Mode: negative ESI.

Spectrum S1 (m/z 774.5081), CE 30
strong (>30%): 281.2487 [C18H33O2-] 282.2521
weak (<5%): 152.9958 267.2329 327.2326
Call: Ion C44H73NO8P-, likely [M-H]- of C44H74NO8P; structure open. A better scan would help confirm this. (p = 0.90) The spectrum may be mixed. tR 947 s.

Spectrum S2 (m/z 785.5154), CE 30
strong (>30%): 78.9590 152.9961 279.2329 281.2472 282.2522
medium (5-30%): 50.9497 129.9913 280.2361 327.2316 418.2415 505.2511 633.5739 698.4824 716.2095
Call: Tentative composition C42H75NO10P-. The selected precursor is its M+1 isotope peak. tR 918 s.

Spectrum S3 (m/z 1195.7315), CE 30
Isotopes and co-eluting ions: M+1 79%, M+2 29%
strong (>30%): 74.0246 [C2H4NO2-] 87.0088 [C3H3O3-] 158.0459 [C6H8NO4-] 306.0841
medium (5-30%): 59.0136 [C2H3O2-] 75.0085 [C2H3O3-] 89.0244 [C3H5O3-] 116.1555 124.0394 [C6H6NO2-] 186.0409 [C7H8NO5-] 211.7660 353.6883 394.7929 460.4041 [C29H52N2O2-•] 893.1625 1035.8315
Call: Tentative composition C59H107N2O22-. (p = 0.66). tR 937 s.
Chance of each structure for C59H108N2O22 [M-H]-: 18% N-glycolylneuraminyllactosylceramide, CCCCCCCCCCCCCC=CC(O)C(COC1OC(CO)C(OC2OC(CO)C(O)C(OC3(C(=O)O)CC(O)C(NC(=O)CO)C(C(O)C(O)CO)O3)C2O)C(O)C1O)NC(=O)CCCCCCCCCCCCCCCCC; 10% GM3 t18:0/18:1, CCCCCCC=CCCCCCCCCCC(=O)NC(COC1OC(CO)C(OC2OC(CO)C(O)C(OC3(C(=O)O)CC(O)C(NC(C)=O)C(C(O)C(O)CO)O3)C2O)C(O)C1O)C(O)C(O)CCCCCCCCCCCCCC; 4% CCCCCCCCCCCCCCCCC(=O)NC(COC1OC(CO)C(OC2OC(CO)C(O)C(OC3(C(=O)O)CC(O)C(NC(=O)CO)C(C(O)C(CO)OC)O3)C2O)C(O)C1O)C(O)C=CCCCCCCCCCCC(C)C; 68% other

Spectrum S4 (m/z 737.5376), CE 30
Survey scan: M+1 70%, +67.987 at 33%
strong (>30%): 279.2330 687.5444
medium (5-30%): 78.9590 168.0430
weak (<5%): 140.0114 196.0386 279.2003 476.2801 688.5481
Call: Tentative formulas, best first: C38H79N2O7P2-, score 0.10. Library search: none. tR 977 s.

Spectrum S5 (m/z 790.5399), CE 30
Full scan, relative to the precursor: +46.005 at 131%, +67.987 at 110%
strong (>30%): 279.2330 [C18H31O2-] 303.2324 [C20H31O2-]
medium (5-30%): 88.9382 136.1147 178.8195 253.2170 [C16H29O2-] 773.9752
Call: Ion C45H77NO8P-, likely [M-H]- of C45H78NO8P; structure open. (p = 0.93). tR 890 s.
Chance of each structure for C45H78NO8P [M-H]-: 30% PE-NMe2(20:4(5Z,8Z,11Z,14Z)/18:2(9Z,12Z)), CCCCCC=CCC=CCC=CCC=CCCCC(=O)OCC(COP(=O)(O)OCCN(C)C)OC(=O)CCCCCCCC=CCC=CCCCCC; 29% PE-NMe2(18:2(9Z,12Z)/20:4(5Z,8Z,11Z,14Z)), CCCCCC=CCC=CCC=CCC=CCCCC(=O)OC(COC(=O)CCCCCCCC=CCC=CCCCCC)COP(=O)(O)OCCN(C)C; 41% other

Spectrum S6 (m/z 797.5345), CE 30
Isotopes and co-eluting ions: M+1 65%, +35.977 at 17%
strong (>30%): 279.2333 [C18H31O2-] 307.2646 [C20H35O2-]
medium (5-30%): 61.9879 80.0318 178.8329 289.0529 349.2594 [C18H37O6-] 555.1006 797.5325 [C44H78O10P- (precursor)]
Call: Tentative composition C44H78O10P-. tR 951 s.

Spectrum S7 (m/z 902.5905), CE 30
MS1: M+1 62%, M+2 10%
strong (>30%): 152.9960 [C3H6O5P-] 283.2664 307.2642 [C20H35O2-] 327.2337 [C22H31O2-]
medium (5-30%): 78.9590 [O3P-] 92.9540 100.0406 [C4H6NO2-] 192.9874 205.9840 206.7862 280.0197 390.0208 413.2691 [C26H37O4-] 642.3159 842.5635 856.5099
Call: Ion C51H85NO10P-, likely [M+HCOO]- of C50H84NO8P; structure open. A better scan would help confirm this. (p = 0.93). tR 986 s.

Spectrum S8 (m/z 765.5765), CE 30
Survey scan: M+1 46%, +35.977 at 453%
strong (>30%): 78.9591 [O3P-] 168.0433 [C4H11NO4P-] 705.5544 [C38H78N2O7P- (loss of C2H4O2)]
medium (5-30%): 159.1630 194.9427 346.1496
Call: Likely the lipid SM 34:0;O3 (C39H81N2O7P, [M+HCOO]-). (p = 0.87). tR 905 s.

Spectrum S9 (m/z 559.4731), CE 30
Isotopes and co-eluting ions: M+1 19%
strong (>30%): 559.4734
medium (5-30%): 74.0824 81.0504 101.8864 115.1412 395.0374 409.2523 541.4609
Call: Tentative composition C36H63O4-. tR 955 s.

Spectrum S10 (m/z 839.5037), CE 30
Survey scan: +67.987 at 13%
strong (>30%): 283.2427 [C21H31-] 327.2326 [C22H31O2-]
medium (5-30%): 86.8749 218.9462 328.2368 363.3246 [C22H44NaO2-] 486.2920 559.6271 771.5088
Call: Tentative composition C43H77NaO12P-. tR 973 s.

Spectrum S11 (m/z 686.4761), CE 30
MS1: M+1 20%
strong (>30%): 227.2022 [C14H27O2-] 279.2335 [C18H31O2-]
medium (5-30%): 97.8856 315.7463 578.2900 678.4756
weak (<5%): 62.0457 77.0197 95.1317 100.1100 155.0736 219.1645 262.0087 549.7797
Call: Likely the lipid PE 32:2 (C37H70NO8P, [M-H]-). (p = 0.82). tR 929 s.

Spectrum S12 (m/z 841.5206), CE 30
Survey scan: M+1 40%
strong (>30%): 281.2485 [C18H33O2-]
medium (5-30%): 773.5324
weak (<5%): 166.0884 338.9697 431.6527 518.0217
Call: Tentative composition C43H79NaO12P-. tR 943 s.

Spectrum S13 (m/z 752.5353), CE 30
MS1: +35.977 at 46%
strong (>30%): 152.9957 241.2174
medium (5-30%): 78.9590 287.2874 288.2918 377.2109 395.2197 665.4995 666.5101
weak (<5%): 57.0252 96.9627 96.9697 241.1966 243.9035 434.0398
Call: No formula scored well. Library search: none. tR 939 s.

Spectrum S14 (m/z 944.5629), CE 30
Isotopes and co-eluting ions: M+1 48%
strong (>30%): 112.9856 [C2H2NaO4-]
medium (5-30%): 137.0781 139.8559 146.0715 191.0878 393.8846 718.4172 809.3058
Call: Tentative composition C50H84NNaO12P-. Another ion of the same compound would help confirm this. (p = 0.64). tR 978 s.

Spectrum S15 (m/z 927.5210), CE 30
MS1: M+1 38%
strong (>30%): 279.2330 [C18H31O2-] 281.2495 [C18H33O2-] 859.5286
medium (5-30%): 78.9592 [O3P-] 152.9959 313.0593 394.3629
Call: Tentative composition C46H81NaO15P-. Another ion of the same compound would help confirm this. (p = 0.51). tR 901 s.

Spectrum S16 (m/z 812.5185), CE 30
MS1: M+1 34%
strong (>30%): 241.2175 [C15H29O2-] 279.2335 [C18H31O2-] 303.2328 [C20H31O2-] 305.2486 [C20H33O2-] 327.2338 [C22H31O2-]
medium (5-30%): 140.0113 255.2312 283.2440 [C21H31-] 654.0175 752.5189
Call: Tentatively the lipid PE O-40:7;O (C45H78NO8P, [M+Na-2H]-). Another ion of the same compound would help confirm this. (p = 0.50). tR 934 s.

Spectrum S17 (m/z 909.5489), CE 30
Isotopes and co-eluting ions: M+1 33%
strong (>30%): 65.0893 81.0810 123.0165 152.9962 [C3H6O5P-] 241.0110 [C6H10O8P-] 281.2480 [C18H33O2-] 360.1063 495.2461 534.0750
Call: Tentative composition C49H82O13P-. (p = 0.59). tR 931 s.

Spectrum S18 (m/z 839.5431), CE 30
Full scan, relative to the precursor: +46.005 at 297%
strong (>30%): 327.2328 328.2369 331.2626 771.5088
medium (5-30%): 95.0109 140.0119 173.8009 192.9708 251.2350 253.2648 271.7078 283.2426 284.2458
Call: Ion formula C49H77NO8P-; adduct and structure open. The selected precursor is its M+1 isotope peak. tR 978 s.

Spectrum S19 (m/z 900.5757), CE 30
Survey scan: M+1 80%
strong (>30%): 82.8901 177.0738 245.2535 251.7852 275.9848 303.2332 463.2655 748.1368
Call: Likely the lipid PC 42:9 (C50H82NO8P, [M+HCOO]-). Much of the strong signal is not assigned to this ion. tR 912 s.

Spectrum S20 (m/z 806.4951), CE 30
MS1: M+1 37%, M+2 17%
strong (>30%): 279.2328 [C18H31O2-]
medium (5-30%): 738.5023
weak (<5%): 102.9566 108.8492 196.0389 389.9666 508.3995 779.8507
Call: Likely the lipid PE 36:4 (C41H74NO8P, [M-H+HCOONa]-). Another ion of the same compound would help confirm this. (p = 0.85). tR 977 s.

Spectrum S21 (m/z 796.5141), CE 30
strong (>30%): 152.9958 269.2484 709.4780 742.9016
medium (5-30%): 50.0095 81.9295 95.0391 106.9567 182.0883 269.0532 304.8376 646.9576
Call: Tentative composition C43H75NO10P-. tR 964 s.

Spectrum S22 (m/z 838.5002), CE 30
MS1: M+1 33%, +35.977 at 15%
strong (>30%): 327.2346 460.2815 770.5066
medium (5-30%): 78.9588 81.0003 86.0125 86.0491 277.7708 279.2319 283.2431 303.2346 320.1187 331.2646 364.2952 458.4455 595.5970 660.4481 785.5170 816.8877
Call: Tentative composition C46H74NNaO9P-. Another ion of the same compound would help confirm this. tR 972 s.

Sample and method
MS platform: Thermo Q Exactive Orbitrap
This injection: run type: pooled QC; method: negative mode; material: Heart; chromatography: Reversed phase; Imtakt Cadenza CD-C18 (150 x 2.1mm, 3um); treatment: High Fat Diet
Title: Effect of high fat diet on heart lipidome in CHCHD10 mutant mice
